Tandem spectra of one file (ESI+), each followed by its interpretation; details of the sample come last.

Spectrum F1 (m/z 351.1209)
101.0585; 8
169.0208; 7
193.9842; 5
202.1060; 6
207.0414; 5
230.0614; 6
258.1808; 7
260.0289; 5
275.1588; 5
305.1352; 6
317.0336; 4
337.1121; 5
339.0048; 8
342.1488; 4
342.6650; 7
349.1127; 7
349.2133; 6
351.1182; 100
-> Best ion formula, uncertain: C19H20NaO5+. This ion alone may not settle the call. Eluted at 3.2 min.

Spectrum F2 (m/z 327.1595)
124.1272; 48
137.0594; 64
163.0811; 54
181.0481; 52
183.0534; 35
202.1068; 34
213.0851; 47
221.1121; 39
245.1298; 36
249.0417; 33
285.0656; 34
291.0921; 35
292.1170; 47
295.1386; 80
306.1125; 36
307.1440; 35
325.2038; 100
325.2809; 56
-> Best ion formula, uncertain: C20H23O4+. Some main peaks are unassigned, so the spectrum may be mixed. Eluted at 3.3 min.

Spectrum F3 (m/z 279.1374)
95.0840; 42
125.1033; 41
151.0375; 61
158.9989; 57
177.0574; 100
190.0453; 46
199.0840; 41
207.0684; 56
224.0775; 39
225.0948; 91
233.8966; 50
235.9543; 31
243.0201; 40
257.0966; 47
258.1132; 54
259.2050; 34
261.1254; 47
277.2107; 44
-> Ion formula C19H19O2+; adduct and structure open. This ion alone may not settle the call. Some main peaks are unassigned, so the spectrum may be mixed. Eluted at 3.3 min.

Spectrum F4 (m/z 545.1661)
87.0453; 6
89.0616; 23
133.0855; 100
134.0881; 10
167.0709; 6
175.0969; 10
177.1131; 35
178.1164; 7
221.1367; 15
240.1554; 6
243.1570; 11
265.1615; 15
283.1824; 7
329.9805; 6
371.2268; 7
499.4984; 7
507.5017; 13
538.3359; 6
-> Small ions: 89.0616 C4H9O2+, 87.0453 C4H7O2+. Possible markers: 89.0616 (polyethylene glycol unit). Eluted at 3.5 min.

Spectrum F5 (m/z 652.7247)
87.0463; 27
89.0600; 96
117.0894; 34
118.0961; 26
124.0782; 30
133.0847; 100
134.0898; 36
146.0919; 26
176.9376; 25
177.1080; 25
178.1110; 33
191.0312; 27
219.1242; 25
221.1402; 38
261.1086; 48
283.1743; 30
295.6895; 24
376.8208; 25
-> Small ions: 118.0961 C4H12N3O+, 89.0600 C4H9O2+. Possible markers: 89.0600 (polyethylene glycol unit). Eluted at 4.0 min.

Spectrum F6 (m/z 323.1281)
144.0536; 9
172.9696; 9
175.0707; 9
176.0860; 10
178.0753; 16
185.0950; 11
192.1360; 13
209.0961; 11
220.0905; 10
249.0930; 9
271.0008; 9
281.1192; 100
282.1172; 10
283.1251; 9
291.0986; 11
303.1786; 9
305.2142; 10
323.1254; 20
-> Best ion formula, uncertain: C20H19O4+. Confidence 0.60. Eluted at 4.0 min.
Assigned peaks: 323.1254 precursor | 291.0986 C19H15O3+ | 281.1192 C18H17O3+ | 249.0930 C17H13O2+ | 209.0961 C15H13O+ | 185.0950 C13H13O+

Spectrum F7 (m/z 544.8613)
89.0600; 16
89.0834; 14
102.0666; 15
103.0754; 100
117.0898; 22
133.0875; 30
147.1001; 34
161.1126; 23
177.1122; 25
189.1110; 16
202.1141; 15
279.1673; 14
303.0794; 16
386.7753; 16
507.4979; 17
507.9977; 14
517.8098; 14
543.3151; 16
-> Small ions: 89.0600 C4H9O2+. Possible markers: 89.0600 (polyethylene glycol unit). Eluted at 4.5 min.

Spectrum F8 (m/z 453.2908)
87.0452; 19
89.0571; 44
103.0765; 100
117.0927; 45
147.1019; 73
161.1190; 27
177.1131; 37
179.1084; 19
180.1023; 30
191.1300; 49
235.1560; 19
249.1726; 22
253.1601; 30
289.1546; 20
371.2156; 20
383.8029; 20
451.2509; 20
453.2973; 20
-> Small ions: 117.0927 C6H13O2+, 87.0452 C4H7O2+. Eluted at 4.6 min.

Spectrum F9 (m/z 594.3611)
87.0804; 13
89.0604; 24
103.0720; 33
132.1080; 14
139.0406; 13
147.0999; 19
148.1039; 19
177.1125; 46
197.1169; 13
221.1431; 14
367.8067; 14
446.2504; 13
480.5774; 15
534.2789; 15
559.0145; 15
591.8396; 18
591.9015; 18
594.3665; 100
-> Small ions: 89.0604 C4H9O2+. Possible markers: 89.0604 (polyethylene glycol unit). Eluted at 5.0 min.

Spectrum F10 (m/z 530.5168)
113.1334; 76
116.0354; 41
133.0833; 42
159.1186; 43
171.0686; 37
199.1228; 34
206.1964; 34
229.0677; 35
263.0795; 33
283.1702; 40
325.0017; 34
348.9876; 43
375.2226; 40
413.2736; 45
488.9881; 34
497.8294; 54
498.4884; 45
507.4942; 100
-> Mass differences fit CH4O to 498.4884. Small ions: 113.1334 C8H17+. Eluted at 6.5 min.

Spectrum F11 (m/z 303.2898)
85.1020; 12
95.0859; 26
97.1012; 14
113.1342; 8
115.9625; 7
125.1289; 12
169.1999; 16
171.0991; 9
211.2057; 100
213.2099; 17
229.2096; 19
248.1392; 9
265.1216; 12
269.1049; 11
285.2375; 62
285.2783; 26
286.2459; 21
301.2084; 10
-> Mass differences fit H2O to 285.2783. Small ions: 113.1342 C8H17+, 97.1012 C7H13+, 85.1020 C6H13+. Eluted at 6.5 min.

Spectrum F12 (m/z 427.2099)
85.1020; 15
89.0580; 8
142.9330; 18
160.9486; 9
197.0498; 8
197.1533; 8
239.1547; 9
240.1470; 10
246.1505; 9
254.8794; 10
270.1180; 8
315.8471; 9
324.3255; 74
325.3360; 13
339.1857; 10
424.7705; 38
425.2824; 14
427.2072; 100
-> Small ions: 89.0580 C4H9O2+, 85.1020 C6H13+. Eluted at 6.5 min.

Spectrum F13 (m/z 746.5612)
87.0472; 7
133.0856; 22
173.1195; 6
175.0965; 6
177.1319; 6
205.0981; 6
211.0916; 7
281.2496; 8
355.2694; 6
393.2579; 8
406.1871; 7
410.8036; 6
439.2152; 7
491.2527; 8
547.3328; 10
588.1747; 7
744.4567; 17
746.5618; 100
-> Best ion formula, uncertain: C37H80NO13+. This spectrum alone may not be enough to confirm it. Eluted at 6.8 min.

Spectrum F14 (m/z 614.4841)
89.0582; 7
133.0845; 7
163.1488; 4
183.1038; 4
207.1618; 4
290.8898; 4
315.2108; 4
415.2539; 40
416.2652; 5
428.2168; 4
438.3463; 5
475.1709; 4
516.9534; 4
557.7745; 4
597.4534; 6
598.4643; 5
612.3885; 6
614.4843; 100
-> Best ion formula, uncertain: C31H68NO10+. Confidence 0.58. Eluted at 6.9 min.
Structure candidates for C31H64O10 [M+NH4]+, most likely first: CCCCCCCCCCCCCOCCOCCOCCOCCOCCOCCOCCOCCOCCO: 18% | not listed: 82%
Assigned peaks: 614.4843 precursor | 597.4534 C31H65O10+ | 438.3463 C22H48NO7+ | 415.2539 C18H39O10+ | 163.1488 C12H19+ | 133.0845 C6H13O3+ | 89.0582 C4H9O2+

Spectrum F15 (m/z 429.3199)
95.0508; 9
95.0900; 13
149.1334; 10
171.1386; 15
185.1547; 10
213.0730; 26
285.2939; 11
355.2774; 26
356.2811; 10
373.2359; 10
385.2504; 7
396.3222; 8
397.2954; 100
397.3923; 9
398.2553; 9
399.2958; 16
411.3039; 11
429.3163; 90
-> Mass differences fit CH4O to 397.2954. Small ions: 149.1334 C11H17+, 95.0508 C6H7O+. Eluted at 7.8 min.

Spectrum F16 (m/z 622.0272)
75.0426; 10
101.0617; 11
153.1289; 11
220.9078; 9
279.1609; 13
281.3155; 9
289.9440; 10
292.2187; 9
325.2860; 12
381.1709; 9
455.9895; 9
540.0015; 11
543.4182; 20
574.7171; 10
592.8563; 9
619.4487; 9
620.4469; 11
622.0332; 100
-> Small ions: 101.0617 C5H9O2+, 75.0426 C3H7O2+. Eluted at 8.0 min.

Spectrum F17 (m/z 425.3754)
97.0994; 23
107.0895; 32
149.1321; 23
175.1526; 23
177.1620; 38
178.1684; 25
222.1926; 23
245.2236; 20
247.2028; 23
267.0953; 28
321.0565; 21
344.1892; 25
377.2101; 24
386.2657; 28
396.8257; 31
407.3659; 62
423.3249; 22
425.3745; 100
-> Mass differences fit H2O to 407.3659. Small ions: 97.0994 C7H13+. Eluted at 8.3 min.

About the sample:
Source: Homo sapiens
Instrument: maXis
Study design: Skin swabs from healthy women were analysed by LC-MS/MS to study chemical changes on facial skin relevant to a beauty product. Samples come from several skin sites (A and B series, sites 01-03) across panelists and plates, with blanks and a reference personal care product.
Sample metadata: method: C18 reverse phase, ESI positive, maXis; clinical group: healthy; material: facial skin swab; extract: ethanol-water 1:1
Project: Shiseido skin samples
